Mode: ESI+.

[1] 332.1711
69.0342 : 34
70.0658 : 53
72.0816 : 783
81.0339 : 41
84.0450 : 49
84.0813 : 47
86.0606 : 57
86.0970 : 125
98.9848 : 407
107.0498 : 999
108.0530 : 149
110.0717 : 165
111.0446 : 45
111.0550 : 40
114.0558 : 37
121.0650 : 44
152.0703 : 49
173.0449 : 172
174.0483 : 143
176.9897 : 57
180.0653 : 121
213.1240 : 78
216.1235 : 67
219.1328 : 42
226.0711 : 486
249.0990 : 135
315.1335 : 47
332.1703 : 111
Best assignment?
Fragments with one fitting formula: 110.0717 C5H8N3+, 107.0498 C7H7O+, 86.0970 C5H12N+, 86.0606 C4H8NO+, 72.0816 C4H10N+, 70.0658 C4H8N+. Elutes at 243 s.

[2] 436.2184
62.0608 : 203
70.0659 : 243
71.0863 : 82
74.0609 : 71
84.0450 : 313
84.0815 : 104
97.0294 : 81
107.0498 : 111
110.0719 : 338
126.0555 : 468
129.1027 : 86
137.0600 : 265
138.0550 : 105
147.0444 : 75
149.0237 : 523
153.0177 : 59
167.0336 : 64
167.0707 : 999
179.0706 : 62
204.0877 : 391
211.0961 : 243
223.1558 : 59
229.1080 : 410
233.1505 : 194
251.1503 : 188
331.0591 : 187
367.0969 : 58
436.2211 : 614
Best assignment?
Tentative composition C19H34NO10+. This spectrum alone may not be enough to confirm it. Elutes at 246 s.
Assigned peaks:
  436.2211 = C19H34NO10+ precursor
  251.1503 = C11H23O6+ (loss of C8H11NO4)
  229.1080 = C11H17O5+
  223.1558 = C10H23O5+
  204.0877 = C8H14NO5+
  179.0706 = C10H11O3+
  167.0707 = C9H11O3+
  149.0237 = C8H5O3+
  147.0444 = C9H7O2+
  137.0600 = C8H9O2+
  107.0498 = C7H7O+
  97.0294 = C5H5O2+
  71.0863 = C5H11+

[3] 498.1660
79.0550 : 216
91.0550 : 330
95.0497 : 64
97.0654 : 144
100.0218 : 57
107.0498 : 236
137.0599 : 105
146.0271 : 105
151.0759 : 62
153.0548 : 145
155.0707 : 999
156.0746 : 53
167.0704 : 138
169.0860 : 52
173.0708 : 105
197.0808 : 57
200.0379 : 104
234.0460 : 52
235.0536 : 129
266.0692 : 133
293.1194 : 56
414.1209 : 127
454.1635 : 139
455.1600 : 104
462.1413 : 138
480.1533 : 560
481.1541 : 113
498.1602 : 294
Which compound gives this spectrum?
Fragments with one fitting formula: 155.0707 C8H11O3+, 107.0498 C7H7O+, 97.0654 C6H9O+, 95.0497 C6H7O+, 91.0550 C7H7+, 79.0550 C6H7+. Elutes at 247 s.

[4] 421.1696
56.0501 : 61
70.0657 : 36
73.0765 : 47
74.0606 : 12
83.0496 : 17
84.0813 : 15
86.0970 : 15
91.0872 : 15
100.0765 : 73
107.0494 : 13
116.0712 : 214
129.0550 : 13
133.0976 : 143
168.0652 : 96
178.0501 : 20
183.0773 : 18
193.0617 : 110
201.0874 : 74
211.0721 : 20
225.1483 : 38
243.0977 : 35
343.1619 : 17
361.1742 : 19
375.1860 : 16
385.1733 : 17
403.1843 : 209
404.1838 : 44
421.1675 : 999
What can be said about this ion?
Fragments with one fitting formula: 133.0976 C5H13N2O2+, 129.0550 C6H9O3+, 116.0712 C5H10NO2+, 107.0494 C7H7O+, 100.0765 C5H10NO+, 91.0872 C3H11N2O+, 86.0970 C5H12N+, 84.0813 C5H10N+, 83.0496 C5H7O+, 74.0606 C3H8NO+, 73.0765 C3H9N2+, 70.0657 C4H8N+, 56.0501 C3H6N+. Elutes at 242 s.

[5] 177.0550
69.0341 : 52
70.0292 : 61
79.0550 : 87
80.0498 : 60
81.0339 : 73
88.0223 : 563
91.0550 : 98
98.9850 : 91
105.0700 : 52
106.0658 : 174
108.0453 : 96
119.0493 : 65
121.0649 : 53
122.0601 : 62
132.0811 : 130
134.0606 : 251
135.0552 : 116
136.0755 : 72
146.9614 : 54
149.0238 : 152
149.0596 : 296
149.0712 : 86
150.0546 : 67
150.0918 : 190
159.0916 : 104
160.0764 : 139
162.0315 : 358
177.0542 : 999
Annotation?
Tentative composition C10H9O3+. Elutes at 248 s.

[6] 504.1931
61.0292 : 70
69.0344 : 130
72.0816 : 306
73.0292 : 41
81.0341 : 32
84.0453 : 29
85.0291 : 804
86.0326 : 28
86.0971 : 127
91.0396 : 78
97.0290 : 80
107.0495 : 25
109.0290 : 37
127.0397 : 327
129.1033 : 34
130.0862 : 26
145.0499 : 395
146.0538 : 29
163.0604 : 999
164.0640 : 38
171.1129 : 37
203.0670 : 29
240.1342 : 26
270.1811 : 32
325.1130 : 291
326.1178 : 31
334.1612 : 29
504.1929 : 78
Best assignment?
Tentative composition C18H34NO15+. Elutes at 247 s.
Assigned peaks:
  504.1929 = C18H34NO15+ precursor
  163.0604 = C6H11O5+
  145.0499 = C6H9O4+
  127.0397 = C6H7O3+
  97.0290 = C5H5O2+
  91.0396 = C3H7O3+
  85.0291 = C4H5O2+
  73.0292 = C3H5O2+
  69.0344 = C4H5O+
  61.0292 = C2H5O2+

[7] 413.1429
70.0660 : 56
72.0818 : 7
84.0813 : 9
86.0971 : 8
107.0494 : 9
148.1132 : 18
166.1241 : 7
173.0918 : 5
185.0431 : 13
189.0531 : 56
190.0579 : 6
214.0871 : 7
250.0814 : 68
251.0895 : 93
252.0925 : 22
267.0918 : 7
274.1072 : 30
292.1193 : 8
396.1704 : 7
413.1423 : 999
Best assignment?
Losses from the precursor: C6H10O5 to 251.0895. Fragments with one fitting formula: 148.1132 C10H14N+, 107.0494 C7H7O+, 86.0971 C5H12N+, 84.0813 C5H10N+. Elutes at 244 s.

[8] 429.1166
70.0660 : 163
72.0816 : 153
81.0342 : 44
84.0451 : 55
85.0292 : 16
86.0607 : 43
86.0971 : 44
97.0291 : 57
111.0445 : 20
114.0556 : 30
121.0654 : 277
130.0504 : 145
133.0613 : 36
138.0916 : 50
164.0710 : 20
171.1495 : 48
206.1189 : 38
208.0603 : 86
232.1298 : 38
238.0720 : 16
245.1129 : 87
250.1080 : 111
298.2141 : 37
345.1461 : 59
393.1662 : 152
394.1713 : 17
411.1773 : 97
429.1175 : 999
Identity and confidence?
Fragments with one fitting formula: 138.0916 C8H12NO+, 130.0504 C5H8NO3+, 121.0654 C8H9O+, 114.0556 C5H8NO2+, 111.0445 C6H7O2+, 97.0291 C5H5O2+, 86.0971 C5H12N+, 86.0607 C4H8NO+, 85.0292 C4H5O2+, 84.0451 C4H6NO+, 81.0342 C5H5O+, 72.0816 C4H10N+. Elutes at 246 s.

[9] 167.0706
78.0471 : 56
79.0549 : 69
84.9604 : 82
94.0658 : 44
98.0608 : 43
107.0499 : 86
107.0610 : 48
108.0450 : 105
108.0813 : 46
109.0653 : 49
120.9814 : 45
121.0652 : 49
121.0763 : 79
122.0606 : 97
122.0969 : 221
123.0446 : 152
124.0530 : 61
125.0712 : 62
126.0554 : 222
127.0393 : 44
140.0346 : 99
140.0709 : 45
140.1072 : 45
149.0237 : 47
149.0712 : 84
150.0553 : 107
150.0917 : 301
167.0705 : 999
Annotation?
The ion is C9H11O3+. Elutes at 243 s.

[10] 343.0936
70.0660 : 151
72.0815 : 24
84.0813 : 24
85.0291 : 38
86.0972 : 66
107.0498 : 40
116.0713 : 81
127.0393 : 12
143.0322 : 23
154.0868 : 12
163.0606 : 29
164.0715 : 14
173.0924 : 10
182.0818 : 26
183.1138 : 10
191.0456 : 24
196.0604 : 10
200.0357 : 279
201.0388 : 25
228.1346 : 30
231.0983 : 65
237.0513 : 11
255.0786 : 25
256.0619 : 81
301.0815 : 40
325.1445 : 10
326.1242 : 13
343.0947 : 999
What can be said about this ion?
C12H20N2NaO6S+; most likely C12H20N2O6S as [M+Na]+. No structure assigned. This ion alone may not settle the call. Elutes at 244 s.
Assigned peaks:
  343.0947 = C12H20N2NaO6S+ precursor
  256.0619 = C9H15NNaO4S+ (loss of C3H5NO2)
  255.0786 = C9H16N2NaO3S+ (loss of C3H4O3)
  231.0983 = C9H15N2O5+ (loss of C3H5NaOS)
  200.0357 = C6H11NNaO3S+ (loss of C6H9NO3)
  191.0456 = C9H7N2O3+ (loss of C3H13NaO3S)
  182.0818 = C9H12NO3+ (loss of C3H8NNaO3S)
  164.0715 = C9H10NO2+ (loss of C3H10NNaO4S)
  163.0606 = C6H11O5+ (loss of C6H9N2NaOS)
  154.0868 = C8H12NO2+ (loss of C4H8NNaO4S)
  143.0322 = C4H8NaO4+
  127.0393 = C6H7O3+
  116.0713 = C5H10NO2+
  107.0498 = C7H7O+
  86.0972 = C5H12N+
  85.0291 = C4H5O2+
  84.0813 = C5H10N+
  72.0815 = C4H10N+
  70.0660 = C4H8N+

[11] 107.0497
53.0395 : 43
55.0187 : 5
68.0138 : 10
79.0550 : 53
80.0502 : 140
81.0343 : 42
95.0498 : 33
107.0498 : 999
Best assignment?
The ion is C7H7O+. Elutes at 245 s.
Assigned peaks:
  107.0498 = C7H7O+ precursor
  81.0343 = C5H5O+ (loss of C2H2)
  79.0550 = C6H7+ (loss of CO)
  53.0395 = C4H5+ (loss of C3H2O)

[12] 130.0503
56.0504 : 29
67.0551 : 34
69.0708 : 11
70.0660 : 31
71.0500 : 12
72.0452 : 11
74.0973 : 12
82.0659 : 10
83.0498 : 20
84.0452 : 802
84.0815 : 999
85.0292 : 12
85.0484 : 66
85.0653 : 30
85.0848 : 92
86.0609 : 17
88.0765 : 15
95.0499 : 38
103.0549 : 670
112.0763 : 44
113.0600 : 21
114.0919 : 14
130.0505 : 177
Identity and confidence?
C5H8NO3+; most likely C5H7NO3 as [M+H]+. No structure assigned. Much of the strong signal is not assigned to this ion. Elutes at 248 s.

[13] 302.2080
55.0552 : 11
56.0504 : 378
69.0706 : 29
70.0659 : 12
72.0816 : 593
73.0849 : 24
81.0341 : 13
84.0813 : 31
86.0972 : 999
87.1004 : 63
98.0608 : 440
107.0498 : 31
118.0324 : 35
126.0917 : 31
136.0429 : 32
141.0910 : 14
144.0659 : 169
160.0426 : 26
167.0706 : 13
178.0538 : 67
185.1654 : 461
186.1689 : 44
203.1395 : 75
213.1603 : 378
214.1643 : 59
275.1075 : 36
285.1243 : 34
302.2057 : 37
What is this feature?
[M+H]+ of C14H27N3O4; a weak lead is Ile-Val-Ala, CCC(C)C(N)C(=O)NC(C(=O)NC(C)C(=O)O)C(C)C or something close to it. Elutes at 248 s.
Assigned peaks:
  302.2057 = C14H28N3O4+ precursor
  213.1603 = C11H21N2O2+ (loss of C3H7NO2)
  203.1395 = C9H19N2O3+ (loss of C5H9NO)
  185.1654 = C10H21N2O+ (loss of C4H7NO3)
  144.0659 = C6H10NO3+ (loss of C8H18N2O)
  98.0608 = C5H8NO+
  86.0972 = C5H12N+
  72.0816 = C4H10N+
  56.0504 = C3H6N+
Possible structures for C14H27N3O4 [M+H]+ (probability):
  Ile-Val-Ala, CCC(C)C(N)C(=O)NC(C(=O)NC(C)C(=O)O)C(C)C: 0.16
  Val-Ile-Ala, CCC(C)C(NC(=O)C(N)C(C)C)C(=O)NC(C)C(=O)O: 0.04
  Leu-Val-Ala, CC(C)CC(N)C(=O)NC(C(=O)NC(C)C(=O)O)C(C)C: 0.03
  not listed: 0.77

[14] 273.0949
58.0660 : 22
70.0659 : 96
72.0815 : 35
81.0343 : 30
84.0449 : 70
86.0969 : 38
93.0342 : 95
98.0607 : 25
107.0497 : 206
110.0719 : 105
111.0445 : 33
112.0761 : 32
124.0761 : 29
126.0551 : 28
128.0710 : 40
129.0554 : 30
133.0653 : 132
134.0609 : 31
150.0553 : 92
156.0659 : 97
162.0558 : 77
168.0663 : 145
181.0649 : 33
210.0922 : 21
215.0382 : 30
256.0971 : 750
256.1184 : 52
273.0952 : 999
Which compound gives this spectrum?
Fragments with one fitting formula: 168.0663 C8H10NO3+, 156.0659 C7H10NO3+, 150.0553 C8H8NO2+, 128.0710 C6H10NO2+, 110.0719 C5H8N3+, 107.0497 C7H7O+, 93.0342 C6H5O+, 86.0969 C5H12N+, 84.0449 C4H6NO+, 70.0659 C4H8N+. Elutes at 246 s.

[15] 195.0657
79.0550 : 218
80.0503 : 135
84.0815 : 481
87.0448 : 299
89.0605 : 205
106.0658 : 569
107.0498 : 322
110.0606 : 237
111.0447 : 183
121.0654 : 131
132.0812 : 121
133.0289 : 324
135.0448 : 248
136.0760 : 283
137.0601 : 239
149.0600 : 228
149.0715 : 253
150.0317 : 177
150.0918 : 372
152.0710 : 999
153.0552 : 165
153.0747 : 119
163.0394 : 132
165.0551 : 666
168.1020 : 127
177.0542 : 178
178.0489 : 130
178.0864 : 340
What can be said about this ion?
Losses from the precursor: CH2O to 165.0551, C2H2O to 153.0552, CH2O2 to 149.0600, C2H4O2 to 135.0448. Fragments with one fitting formula: 153.0552 C8H9O3+, 132.0812 C9H10N+, 121.0654 C8H9O+, 111.0447 C6H7O2+, 107.0498 C7H7O+, 89.0605 C4H9O2+, 87.0448 C4H7O2+, 79.0550 C6H7+. Elutes at 248 s.

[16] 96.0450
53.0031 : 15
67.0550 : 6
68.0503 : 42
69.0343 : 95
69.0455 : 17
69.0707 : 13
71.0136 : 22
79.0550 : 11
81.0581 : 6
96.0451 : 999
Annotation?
Losses from the precursor: HCN to 69.0343, CO to 68.0503. Elutes at 245 s.

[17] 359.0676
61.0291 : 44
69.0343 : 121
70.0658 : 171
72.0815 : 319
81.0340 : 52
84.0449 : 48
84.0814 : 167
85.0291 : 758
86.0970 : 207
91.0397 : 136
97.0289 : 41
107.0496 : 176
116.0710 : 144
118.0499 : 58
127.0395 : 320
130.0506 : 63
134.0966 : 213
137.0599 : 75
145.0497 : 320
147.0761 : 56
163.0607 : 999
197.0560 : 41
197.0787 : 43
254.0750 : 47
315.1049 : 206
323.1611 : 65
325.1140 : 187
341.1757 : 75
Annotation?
Fragments with one fitting formula: 130.0506 C5H8NO3+, 127.0395 C6H7O3+, 116.0710 C5H10NO2+, 107.0496 C7H7O+, 91.0397 C3H7O3+, 86.0970 C5H12N+, 85.0291 C4H5O2+, 84.0814 C5H10N+, 81.0340 C5H5O+, 72.0815 C4H10N+, 70.0658 C4H8N+. Elutes at 244 s.

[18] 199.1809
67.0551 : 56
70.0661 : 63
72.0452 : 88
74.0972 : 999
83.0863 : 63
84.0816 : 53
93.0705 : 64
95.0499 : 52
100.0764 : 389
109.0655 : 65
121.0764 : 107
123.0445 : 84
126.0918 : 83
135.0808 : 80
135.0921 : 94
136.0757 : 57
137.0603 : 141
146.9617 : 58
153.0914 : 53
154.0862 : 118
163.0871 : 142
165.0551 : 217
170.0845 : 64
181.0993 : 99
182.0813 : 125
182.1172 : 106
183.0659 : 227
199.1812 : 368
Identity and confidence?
C11H23N2O+; most likely C11H22N2O as [M+H]+. No structure assigned. Class: Organic carbonic acids and derivatives. This scan alone may not settle the call. Elutes at 243 s.
Assigned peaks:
  199.1812 = C11H23N2O+ precursor
  126.0918 = C7H12NO+ (loss of C4H11N)
  109.0655 = C7H9O+ (loss of C4H14N2)
  100.0764 = C5H10NO+ (loss of C6H13N)
  95.0499 = C6H7O+ (loss of C5H16N2)
  93.0705 = C7H9+ (loss of C4H14N2O)
  84.0816 = C5H10N+ (loss of C6H13NO)
  83.0863 = C6H11+ (loss of C5H12N2O)
  74.0972 = C4H12N+ (loss of C7H11NO)
  72.0452 = C3H6NO+ (loss of C8H17N)
  70.0661 = C4H8N+ (loss of C7H15NO)
  67.0551 = C5H7+ (loss of C6H16N2O)
Possible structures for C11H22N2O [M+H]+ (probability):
  3-cyclohexyl-1,1-diethylurea, CCN(CC)C(=O)NC1CCCCC1: 0.15
  3-(cyclopentylmethyl)-1,1-diethylurea, CCN(CC)C(=O)NCC1CCCC1: 0.05
  not listed: 0.80

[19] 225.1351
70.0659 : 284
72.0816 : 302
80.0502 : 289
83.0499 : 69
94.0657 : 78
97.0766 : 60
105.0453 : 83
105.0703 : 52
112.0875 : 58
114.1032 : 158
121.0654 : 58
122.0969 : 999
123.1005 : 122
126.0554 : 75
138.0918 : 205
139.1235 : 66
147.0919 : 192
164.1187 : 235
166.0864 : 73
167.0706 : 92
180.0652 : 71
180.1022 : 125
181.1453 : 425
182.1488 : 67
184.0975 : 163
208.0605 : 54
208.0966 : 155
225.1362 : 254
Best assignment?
Tentative composition C10H17N4O2+. This spectrum alone may not be enough to confirm it. Elutes at 243 s.
Assigned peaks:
  225.1362 = C10H17N4O2+ precursor
  181.1453 = C9H17N4+ (loss of CO2)
  166.0864 = C9H12NO2+ (loss of CH5N3)
  164.1187 = C9H14N3+ (loss of CH3NO2)
  147.0919 = C9H11N2+ (loss of CH6N2O2)
  139.1235 = C8H15N2+ (loss of C2H2N2O2)
  138.0918 = C8H12NO+ (loss of C2H5N3O)
  126.0554 = C6H8NO2+ (loss of C4H9N3)
  122.0969 = C8H12N+ (loss of C2H5N3O2)
  121.0654 = C8H9O+ (loss of C2H8N4O)
  114.1032 = C5H12N3+ (loss of C5H5NO2)
  112.0875 = C5H10N3+ (loss of C5H7NO2)
  105.0703 = C8H9+ (loss of C2H8N4O2)
  105.0453 = C6H5N2+ (loss of C4H12N2O2)
  97.0766 = C5H9N2+ (loss of C5H8N2O2)
  94.0657 = C6H8N+ (loss of C4H9N3O2)
  83.0499 = C5H7O+ (loss of C5H10N4O)
  80.0502 = C5H6N+ (loss of C5H11N3O2)
  72.0816 = C4H10N+ (loss of C6H7N3O2)
  70.0659 = C4H8N+ (loss of C6H9N3O2)

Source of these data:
Species: Cyrtopodium glutiniferum
Mass spectrometer: Q Exactive Plus
Preparation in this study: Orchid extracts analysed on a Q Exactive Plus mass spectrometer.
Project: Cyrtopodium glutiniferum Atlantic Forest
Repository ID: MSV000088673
